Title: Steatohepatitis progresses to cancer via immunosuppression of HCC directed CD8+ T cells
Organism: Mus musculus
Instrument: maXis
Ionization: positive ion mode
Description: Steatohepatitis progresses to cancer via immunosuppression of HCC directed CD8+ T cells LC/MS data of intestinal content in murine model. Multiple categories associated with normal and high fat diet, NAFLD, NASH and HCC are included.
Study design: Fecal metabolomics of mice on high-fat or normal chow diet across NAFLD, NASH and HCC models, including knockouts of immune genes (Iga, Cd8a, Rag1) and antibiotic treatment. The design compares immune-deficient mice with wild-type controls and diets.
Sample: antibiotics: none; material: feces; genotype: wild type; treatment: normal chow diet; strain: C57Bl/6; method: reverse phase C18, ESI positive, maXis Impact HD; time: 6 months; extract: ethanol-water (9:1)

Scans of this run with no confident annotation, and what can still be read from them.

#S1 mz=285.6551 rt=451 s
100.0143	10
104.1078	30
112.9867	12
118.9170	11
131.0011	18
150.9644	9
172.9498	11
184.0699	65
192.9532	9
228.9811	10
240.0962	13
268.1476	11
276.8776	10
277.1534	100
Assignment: Unknown.

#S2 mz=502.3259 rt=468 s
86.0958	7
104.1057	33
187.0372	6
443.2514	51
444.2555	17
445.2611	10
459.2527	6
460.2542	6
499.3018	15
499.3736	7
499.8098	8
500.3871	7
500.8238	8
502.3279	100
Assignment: Losses from the precursor: C3H9N to 443.2514. Tentatively the lipid LPC O-16:1 (C24H50NO6P, [M+Na]+). Estimated probability 0.58.

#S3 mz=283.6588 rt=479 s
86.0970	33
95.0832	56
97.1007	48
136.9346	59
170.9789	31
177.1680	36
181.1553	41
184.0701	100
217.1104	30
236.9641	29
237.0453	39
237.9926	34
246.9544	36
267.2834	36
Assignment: Unassigned.

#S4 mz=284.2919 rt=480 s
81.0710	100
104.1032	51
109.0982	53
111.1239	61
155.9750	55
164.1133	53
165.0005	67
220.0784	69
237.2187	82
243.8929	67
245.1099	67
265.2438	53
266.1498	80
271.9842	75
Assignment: Best ion formula, uncertain: C18H38NO+. A better scan would help confirm this.

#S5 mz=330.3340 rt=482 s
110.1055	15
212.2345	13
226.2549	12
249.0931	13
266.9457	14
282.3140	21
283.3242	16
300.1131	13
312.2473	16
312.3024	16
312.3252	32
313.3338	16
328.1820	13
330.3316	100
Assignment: Losses from the precursor: H2O to 312.3252. Fragment formulas: 312.3252 C20H42NO+, 282.3140 C19H40N+, 212.2345 C14H30N+. Best ion formula, uncertain: C20H44NO2+.

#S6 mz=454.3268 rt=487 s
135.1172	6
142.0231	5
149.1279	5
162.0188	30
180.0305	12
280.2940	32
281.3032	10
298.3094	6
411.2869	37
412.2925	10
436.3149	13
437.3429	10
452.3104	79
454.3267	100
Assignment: Losses from the precursor: H2O to 436.3149. Low-mass fragments fit 135.1172 C10H15+.

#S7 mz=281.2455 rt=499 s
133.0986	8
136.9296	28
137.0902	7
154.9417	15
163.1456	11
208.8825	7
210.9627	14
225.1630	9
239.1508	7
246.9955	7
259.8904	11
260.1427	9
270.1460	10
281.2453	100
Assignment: Best ion formula, uncertain: C18H33O2+. A better scan would help confirm this.

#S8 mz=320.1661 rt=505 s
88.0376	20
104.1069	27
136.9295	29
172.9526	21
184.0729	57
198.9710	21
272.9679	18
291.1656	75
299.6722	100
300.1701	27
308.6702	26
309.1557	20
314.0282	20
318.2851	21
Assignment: Low-mass fragments fit 104.1069 C5H14NO+, 88.0376 C3H6NO2+.

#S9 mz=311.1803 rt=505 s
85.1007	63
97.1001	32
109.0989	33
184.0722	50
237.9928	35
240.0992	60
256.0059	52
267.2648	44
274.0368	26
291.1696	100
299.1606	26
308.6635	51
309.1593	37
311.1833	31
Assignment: Low-mass fragments fit 97.1001 C7H13+, 85.1007 C6H13+.

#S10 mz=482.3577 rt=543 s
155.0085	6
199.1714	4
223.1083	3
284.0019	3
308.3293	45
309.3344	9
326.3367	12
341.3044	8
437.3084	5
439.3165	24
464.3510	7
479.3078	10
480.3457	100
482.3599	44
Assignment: Formula candidates: C24H53NO6P+, score 0.70. If right, neutral C24H52NO6P, [M+H]+.

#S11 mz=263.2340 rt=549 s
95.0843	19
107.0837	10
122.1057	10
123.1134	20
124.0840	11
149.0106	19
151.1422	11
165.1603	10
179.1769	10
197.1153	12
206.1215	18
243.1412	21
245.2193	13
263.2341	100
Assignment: Best ion formula, uncertain: C18H31O+. Possibly formed in the source.

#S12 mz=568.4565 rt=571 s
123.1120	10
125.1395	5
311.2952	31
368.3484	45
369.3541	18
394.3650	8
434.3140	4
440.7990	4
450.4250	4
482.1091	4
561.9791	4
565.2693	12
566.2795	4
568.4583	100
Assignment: Likely formula C33H61NO6 ([M+H]+, ion C33H62NO6+). A better scan would help confirm this. Estimated probability 0.82.
Structure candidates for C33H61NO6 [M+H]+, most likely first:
- CCCCCCCCCCCCCCCCCC(=O)OCCN1C(C)(C)CC(OC(=O)CCC(=O)O)CC1(C)C (in silico), p=0.18
- something else, p=0.82

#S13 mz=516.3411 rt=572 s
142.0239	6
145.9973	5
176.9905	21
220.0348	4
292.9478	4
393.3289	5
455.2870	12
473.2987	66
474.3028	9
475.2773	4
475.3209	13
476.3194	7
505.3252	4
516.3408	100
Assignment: Tentatively the lipid LPE O-20:1 (C25H52NO6P, [M+Na]+). Another ion of the same compound would help confirm this. Estimated probability 0.59.

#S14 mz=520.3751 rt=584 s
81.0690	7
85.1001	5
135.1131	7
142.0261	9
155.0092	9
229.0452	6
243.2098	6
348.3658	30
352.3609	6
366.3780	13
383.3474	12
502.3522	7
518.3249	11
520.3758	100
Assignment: Best ion formula, uncertain: C27H55NO6P+. A better scan would help confirm this.

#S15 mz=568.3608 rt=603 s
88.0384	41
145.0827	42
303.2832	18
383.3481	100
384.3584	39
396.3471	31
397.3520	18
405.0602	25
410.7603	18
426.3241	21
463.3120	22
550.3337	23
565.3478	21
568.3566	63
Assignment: Low-mass fragments fit 88.0384 C3H6NO2+.

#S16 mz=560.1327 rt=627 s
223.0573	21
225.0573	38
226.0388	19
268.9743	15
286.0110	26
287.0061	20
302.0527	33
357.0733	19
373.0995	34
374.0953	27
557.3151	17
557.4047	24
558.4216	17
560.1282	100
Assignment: Formula candidates: C33H22NO8+, score 0.10.

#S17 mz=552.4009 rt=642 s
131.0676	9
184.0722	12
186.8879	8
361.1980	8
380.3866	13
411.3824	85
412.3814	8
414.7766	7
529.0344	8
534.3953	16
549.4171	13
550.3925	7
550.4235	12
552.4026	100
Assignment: Losses from the precursor: C2H8NO4P to 411.3824. Main product ions: 411.3824 C26H51O3+, 380.3866 C25H50NO+, 131.0676 C6H11O3+. Best ion formula, uncertain: C28H59NO7P+. Estimated probability 0.75.

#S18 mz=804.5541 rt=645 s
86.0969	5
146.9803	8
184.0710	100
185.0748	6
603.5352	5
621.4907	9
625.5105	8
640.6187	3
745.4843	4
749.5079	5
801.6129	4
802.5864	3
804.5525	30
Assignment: Fragment formulas: 603.5352 C39H71O4+, 184.0710 C5H15NO4P+, 86.0969 C5H12N+. Likely the lipid PC 38:7 (C46H78NO8P, [M+H]+). Estimated probability 0.90.

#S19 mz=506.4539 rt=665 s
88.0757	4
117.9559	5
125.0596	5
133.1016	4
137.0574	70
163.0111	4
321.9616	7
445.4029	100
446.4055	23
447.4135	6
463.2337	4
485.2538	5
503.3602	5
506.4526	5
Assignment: Formula candidates: C32H60NO3+, score 0.58.

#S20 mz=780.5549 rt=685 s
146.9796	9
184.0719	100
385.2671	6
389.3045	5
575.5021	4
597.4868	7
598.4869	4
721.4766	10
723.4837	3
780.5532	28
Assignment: Best ion formula, uncertain: C42H80NNaO8P+. Estimated probability 0.62.

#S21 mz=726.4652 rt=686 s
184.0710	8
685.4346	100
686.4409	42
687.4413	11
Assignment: Formula candidates: C39H69NO9P+, score 0.16.

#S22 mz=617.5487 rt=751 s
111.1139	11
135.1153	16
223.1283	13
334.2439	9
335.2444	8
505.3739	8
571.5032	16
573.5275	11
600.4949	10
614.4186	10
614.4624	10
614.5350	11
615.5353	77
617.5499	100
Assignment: Losses from the precursor: C2H6O to 571.5032.

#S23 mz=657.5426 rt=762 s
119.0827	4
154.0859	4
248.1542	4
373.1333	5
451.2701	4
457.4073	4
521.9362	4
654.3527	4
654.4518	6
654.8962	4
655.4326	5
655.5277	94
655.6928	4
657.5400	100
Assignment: Best ion formula, uncertain: C40H74NaO5+. A better scan would help confirm this.

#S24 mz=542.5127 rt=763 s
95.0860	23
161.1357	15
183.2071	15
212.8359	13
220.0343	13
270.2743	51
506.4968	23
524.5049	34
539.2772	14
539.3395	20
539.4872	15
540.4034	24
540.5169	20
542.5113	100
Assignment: Losses from the precursor: H2O to 524.5049. Best ion formula, uncertain: C33H68NO4+.

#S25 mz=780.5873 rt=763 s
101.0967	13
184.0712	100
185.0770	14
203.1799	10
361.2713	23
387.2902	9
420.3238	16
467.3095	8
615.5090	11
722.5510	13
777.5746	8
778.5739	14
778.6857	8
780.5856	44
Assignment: Best ion formula, uncertain: C45H83NO7P+. Estimated probability 0.75.

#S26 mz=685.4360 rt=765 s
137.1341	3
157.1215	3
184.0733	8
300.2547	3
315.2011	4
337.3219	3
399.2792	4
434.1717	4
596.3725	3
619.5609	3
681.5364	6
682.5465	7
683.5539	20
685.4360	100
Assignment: No confident match or formula.

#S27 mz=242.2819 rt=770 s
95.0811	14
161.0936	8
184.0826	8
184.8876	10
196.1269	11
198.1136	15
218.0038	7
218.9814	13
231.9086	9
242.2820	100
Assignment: Best ion formula, uncertain: C16H36N+. A better scan would help confirm this.

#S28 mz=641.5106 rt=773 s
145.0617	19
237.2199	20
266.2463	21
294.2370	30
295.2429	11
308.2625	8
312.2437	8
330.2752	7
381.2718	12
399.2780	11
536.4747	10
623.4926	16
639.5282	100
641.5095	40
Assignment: Best ion formula, uncertain: C36H69N2O7+. Estimated probability 0.75.

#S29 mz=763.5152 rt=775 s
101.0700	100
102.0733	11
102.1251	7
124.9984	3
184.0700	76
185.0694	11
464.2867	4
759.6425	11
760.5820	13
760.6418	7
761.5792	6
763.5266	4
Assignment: Low-mass fragments fit 102.1251 C6H16N+, 101.0700 C4H9N2O+.
